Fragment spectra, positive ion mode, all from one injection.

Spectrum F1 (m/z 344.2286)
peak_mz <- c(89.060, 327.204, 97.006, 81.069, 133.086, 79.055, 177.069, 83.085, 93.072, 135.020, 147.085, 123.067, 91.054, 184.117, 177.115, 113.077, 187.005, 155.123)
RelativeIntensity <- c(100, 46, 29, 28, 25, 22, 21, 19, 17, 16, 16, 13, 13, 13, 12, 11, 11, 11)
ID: Tentatively heptaethylene glycol, OCCOCCOCCOCCOCCOCCOCCO (C14H30O8, [M+NH4]+). A better scan would help confirm this. Confidence 0.56. tR 145 s.
Ranked candidates for C14H30O8 [M+NH4]+: heptaethylene glycol, OCCOCCOCCOCCOCCOCCOCCO (0.56); something else (0.44)

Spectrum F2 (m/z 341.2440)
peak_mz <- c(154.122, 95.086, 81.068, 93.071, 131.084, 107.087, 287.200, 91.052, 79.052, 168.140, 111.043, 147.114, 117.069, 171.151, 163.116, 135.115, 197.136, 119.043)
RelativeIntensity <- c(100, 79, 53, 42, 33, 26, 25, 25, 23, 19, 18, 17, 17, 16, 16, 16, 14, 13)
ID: Likely formula C18H32N2O4 ([M+H]+, ion C18H33N2O4+). A better scan would help confirm this. Confidence 0.79. tR 170 s.

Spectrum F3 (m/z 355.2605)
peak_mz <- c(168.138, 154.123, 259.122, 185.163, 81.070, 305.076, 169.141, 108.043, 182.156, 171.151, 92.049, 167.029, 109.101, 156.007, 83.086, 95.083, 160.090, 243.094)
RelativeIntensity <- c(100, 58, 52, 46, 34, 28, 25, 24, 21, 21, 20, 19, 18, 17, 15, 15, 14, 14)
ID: Ion formula C19H35N2O4+; adduct and structure open. A better scan would help confirm this. Confidence 0.97. tR 169 s.

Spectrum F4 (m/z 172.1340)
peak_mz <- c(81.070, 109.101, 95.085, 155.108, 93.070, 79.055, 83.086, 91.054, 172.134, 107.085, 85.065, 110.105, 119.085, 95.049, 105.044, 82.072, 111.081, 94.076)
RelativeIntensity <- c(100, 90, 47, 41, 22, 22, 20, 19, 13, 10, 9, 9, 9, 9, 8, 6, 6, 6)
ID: Likely formula C9H14O2 ([M+NH4]+, ion C9H18NO2+). A better scan would help confirm this. Confidence 0.89. tR 150 s.

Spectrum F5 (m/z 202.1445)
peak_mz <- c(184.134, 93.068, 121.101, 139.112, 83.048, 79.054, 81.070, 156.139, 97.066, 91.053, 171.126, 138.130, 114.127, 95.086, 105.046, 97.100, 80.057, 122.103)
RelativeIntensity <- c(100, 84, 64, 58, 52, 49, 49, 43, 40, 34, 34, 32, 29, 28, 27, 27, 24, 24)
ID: Likely formula C10H19NO3 ([M+H]+, ion C10H20NO3+). A better scan would help confirm this. Confidence 0.93. tR 156 s.
Ranked candidates for C10H19NO3 [M+H]+: 10-amino-10-oxodecanoic acid, NC(=O)CCCCCCCCC(=O)O (0.36); something else (0.64)

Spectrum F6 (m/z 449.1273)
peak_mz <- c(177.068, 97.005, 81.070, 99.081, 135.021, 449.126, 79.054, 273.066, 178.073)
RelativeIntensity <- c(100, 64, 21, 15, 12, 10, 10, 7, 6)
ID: Main product ions: 177.068 C7H14O3P+, 99.081 C6H11O+, 97.005 CH6O3P+, 81.070 C6H9+. Tentatively CCC1(COP(C)(=O)OCC2(CC)COP(C)(=O)OC2)COP(C)(=O)OC1 (C15H31O9P3, [M+H]+). Class: Organic phosphonic acids and derivatives. Confidence 0.66. tR 149 s.
Ranked candidates for C15H31O9P3 [M+H]+: CCC1(COP(C)(=O)OCC2(CC)COP(C)(=O)OC2)COP(C)(=O)OC1 (0.66); something else (0.34)

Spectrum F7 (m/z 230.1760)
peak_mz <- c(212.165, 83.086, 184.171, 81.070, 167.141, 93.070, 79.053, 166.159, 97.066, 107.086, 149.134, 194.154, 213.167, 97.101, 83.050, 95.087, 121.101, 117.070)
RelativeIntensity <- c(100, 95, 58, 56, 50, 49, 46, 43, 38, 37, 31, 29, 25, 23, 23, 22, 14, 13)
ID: Likely formula C12H23NO3 ([M+H]+, ion C12H24NO3+). Class: Fatty Acyls. A better scan would help confirm this. Confidence 0.92. tR 164 s.
Ranked candidates for C12H23NO3 [M+H]+: 12-amino-12-oxododecanoic acid, NC(=O)CCCCCCCCCCC(=O)O (in silico) (0.19); something else (0.81)

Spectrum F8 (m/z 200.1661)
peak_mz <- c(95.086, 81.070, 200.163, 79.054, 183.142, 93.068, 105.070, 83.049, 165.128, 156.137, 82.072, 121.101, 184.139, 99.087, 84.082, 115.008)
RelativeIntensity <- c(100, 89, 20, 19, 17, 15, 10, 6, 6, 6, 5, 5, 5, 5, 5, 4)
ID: Assigned ions: 105.070 C8H9+, 95.086 C7H11+, 81.070 C6H9+, 79.054 C6H7+. Ion formula probably C11H22NO2+. Confidence 0.82. tR 164 s.

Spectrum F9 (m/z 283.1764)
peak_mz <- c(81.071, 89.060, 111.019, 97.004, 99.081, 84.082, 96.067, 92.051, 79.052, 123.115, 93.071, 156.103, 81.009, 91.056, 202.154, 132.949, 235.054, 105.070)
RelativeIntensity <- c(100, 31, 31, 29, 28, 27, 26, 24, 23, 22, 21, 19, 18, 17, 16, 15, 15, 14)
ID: Tentative formulas, best first: C13H23N4O3+ (score 0.18, explains 79%). Fragments with one fitting formula: 93.071 C7H9+, 89.060 C4H9O2+, 84.082 C5H10N+, 81.071 C6H9+. tR 144 s.

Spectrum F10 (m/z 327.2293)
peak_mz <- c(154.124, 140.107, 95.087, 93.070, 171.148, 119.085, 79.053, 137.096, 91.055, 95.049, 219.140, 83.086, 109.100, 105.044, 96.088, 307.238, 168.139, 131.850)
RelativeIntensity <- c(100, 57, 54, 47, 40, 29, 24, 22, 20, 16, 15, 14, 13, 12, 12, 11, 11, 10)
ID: Fragment formulas: 154.124 C9H16NO+, 140.107 C8H14NO+, 95.087 C7H11+, 93.070 C7H9+. Ion formula probably C17H31N2O4+. Confidence 0.77. tR 157 s.

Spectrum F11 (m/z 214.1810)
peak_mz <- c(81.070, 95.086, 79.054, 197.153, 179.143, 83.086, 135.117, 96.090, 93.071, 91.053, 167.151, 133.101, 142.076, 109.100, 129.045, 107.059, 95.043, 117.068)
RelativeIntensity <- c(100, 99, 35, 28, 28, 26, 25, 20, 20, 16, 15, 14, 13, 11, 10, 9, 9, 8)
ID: Main product ions: 95.086 C7H11+, 81.070 C6H9+, 79.054 C6H7+. Likely formula C12H20O2 ([M+NH4]+, ion C12H24NO2+). Confidence 0.84. tR 172 s.

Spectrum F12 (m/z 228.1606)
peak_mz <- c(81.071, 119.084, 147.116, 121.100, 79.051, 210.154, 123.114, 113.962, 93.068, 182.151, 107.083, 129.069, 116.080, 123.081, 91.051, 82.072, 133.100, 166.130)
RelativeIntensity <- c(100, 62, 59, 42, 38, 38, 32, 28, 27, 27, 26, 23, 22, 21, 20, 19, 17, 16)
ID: Fragments: 147.116 C11H15+, 119.084 C9H11+, 81.071 C6H9+. Ion formula probably C12H22NO3+. tR 161 s.

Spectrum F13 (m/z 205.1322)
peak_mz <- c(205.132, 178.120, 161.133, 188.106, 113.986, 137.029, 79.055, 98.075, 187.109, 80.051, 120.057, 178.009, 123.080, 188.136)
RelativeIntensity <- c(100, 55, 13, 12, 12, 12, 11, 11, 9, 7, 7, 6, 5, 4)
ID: Ion formula C12H17N2O+; adduct and structure open. A better scan would help confirm this. tR 163 s.

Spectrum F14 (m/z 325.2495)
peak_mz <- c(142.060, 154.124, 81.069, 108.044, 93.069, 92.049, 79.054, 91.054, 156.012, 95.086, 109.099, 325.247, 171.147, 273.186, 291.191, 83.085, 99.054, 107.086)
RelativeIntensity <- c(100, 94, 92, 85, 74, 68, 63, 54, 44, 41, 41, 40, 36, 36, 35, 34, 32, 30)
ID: Ion formula probably C18H33N2O3+. A better scan would help confirm this. Confidence 0.75. tR 170 s.

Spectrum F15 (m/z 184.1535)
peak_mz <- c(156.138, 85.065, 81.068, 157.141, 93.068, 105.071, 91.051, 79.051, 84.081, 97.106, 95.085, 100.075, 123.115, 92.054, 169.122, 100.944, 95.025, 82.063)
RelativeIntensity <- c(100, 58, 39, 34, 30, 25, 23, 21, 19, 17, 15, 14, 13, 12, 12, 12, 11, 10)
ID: No confident match or formula. tR 166 s.

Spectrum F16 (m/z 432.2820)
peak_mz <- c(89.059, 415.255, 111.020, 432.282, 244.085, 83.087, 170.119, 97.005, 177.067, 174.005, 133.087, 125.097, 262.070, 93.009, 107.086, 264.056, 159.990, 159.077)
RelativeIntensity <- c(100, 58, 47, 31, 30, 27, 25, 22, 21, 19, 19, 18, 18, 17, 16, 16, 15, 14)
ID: Ion formula C18H42NO10+; adduct and structure open. Class: Organooxygen compounds. A better scan would help confirm this. Confidence 0.93. tR 147 s.

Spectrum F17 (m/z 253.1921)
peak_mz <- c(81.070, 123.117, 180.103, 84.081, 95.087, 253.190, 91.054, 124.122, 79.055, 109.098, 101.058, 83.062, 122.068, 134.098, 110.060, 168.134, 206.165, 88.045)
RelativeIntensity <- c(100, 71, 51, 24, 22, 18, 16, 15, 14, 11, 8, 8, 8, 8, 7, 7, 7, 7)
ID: Fragment formulas: 180.103 C10H14NO2+, 123.117 C9H15+, 81.070 C6H9+. Likely formula C14H24N2O2 ([M+H]+, ion C14H25N2O2+). Confidence 0.79. tR 143 s.
Ranked candidates for C14H24N2O2 [M+H]+: CC1CC(=O)N(C2CC(C)(C)NC(C)(C)C2)C1=O (0.24); 1-(2,2,6,6-tetramethylpiperidin-4-yl)piperidine-2,6-dione, CC1(C)CC(N2C(=O)CCCC2=O)CC(C)(C)N1 (0.20); something else (0.56)

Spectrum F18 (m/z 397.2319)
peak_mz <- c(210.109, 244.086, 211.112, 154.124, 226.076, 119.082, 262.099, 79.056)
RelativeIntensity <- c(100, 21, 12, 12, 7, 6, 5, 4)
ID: Ion formula probably C18H34N2NaO6+. This ion alone may not settle the call. Confidence 0.83. tR 150 s.

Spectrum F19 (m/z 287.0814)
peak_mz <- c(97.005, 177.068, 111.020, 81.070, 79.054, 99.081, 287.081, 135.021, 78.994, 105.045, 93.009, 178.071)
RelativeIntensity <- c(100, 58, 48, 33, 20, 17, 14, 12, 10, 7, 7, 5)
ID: Main product ions: 177.068 C7H14O3P+, 111.020 C2H8O3P+, 99.081 C6H11O+, 97.005 CH6O3P+, 81.070 C6H9+, 79.054 C6H7+. Likely formula C9H20O6P2 ([M+H]+, ion C9H21O6P2+). Confidence 0.75. tR 147 s.
Ranked candidates for C9H20O6P2 [M+H]+: CCC1(COP(C)(=O)OC)COP(C)(=O)OC1 (0.41); COP1(=O)OC(C)(P(=O)(OC)OC)CC1(C)C (0.03); something else (0.56)

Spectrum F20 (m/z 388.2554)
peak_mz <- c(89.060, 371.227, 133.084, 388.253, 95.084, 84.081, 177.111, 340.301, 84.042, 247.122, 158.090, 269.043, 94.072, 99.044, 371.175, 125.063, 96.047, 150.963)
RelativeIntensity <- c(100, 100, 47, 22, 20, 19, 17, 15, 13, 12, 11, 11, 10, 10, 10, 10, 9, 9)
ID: Assigned ions: 371.227 C16H35O9+, 89.060 C4H9O2+. Tentatively Octaethylene glycol, OCCOCCOCCOCCOCCOCCOCCOCCO (C16H34O9, [M+NH4]+). Confidence 0.52. tR 145 s.
Ranked candidates for C16H34O9 [M+NH4]+: Octaethylene glycol, OCCOCCOCCOCCOCCOCCOCCOCCO (0.52); something else (0.48)

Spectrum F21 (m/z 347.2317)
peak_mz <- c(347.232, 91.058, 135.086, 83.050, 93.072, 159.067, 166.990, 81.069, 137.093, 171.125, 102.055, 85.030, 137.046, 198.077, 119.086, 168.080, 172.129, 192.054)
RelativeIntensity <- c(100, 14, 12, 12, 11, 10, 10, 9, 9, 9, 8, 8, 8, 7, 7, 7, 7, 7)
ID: Ion formula probably C18H32N2NaO3+. This ion alone may not settle the call. Confidence 0.73. tR 168 s.

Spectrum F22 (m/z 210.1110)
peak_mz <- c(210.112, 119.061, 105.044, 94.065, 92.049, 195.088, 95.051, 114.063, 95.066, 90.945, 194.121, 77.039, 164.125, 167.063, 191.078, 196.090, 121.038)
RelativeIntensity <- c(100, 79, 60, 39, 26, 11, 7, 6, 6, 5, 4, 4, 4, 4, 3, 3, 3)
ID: Ion formula C9H17NNaO3+; adduct and structure open. This ion alone may not settle the call. tR 148 s.

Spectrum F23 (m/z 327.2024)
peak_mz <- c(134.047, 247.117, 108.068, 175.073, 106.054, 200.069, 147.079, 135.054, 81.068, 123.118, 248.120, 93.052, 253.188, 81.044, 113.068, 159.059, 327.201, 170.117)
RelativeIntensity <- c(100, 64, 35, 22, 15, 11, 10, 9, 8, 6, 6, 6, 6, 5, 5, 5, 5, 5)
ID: Ion formula probably C14H31O8+. This ion alone may not settle the call. Much of the strong signal is not assigned to this ion. tR 144 s.

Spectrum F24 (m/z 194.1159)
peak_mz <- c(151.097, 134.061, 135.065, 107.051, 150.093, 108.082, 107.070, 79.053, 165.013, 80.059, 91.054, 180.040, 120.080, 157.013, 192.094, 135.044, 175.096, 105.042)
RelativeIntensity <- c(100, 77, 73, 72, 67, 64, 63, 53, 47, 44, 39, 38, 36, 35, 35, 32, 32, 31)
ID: Ion formula probably C11H16NO2+. This ion alone may not settle the call. tR 151 s.

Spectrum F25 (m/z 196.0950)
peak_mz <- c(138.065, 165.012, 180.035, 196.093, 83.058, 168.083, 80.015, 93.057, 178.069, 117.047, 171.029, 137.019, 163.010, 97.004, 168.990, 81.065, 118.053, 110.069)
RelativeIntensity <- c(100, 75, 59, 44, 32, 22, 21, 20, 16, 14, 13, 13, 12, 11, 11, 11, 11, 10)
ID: Ion formula C8H15NNaO3+; adduct and structure open. This ion alone may not settle the call. tR 145 s.

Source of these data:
MS platform: maXis
Study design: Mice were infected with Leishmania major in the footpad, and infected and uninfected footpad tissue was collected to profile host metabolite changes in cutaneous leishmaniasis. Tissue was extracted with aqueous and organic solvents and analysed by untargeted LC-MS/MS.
Method: aqueous extract
Run type: blank
Dataset: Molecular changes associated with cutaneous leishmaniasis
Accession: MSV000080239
